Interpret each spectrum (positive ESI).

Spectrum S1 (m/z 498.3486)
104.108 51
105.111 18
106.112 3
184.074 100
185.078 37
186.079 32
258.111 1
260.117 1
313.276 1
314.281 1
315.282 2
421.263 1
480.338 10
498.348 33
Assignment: Mass differences fit H2O to 480.338. Best ion formula, uncertain: C24H51NO7P+. What was isolated is the M+2 isotope of that ion. Estimated probability 0.75. tR 7.7 min.

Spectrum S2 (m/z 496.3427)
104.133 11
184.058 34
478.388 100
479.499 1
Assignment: Composition C24H51NO7P+; not identified further. Some main peaks are unassigned, so the spectrum may be mixed. tR 7.8 min.

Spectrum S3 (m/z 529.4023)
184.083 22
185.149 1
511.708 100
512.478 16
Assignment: Best ion formula, uncertain: C32H53N2O4+. This scan alone may not settle the call. Some main peaks are unassigned, so the spectrum may be mixed. tR 7.9 min.

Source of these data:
Organism or sample type: Homo sapiens
MS platform: LTQ Orbitrap Velos
Strain: HEK293T
Treatment: GFP plasmid
Material: cells
Time: 48 h
Project: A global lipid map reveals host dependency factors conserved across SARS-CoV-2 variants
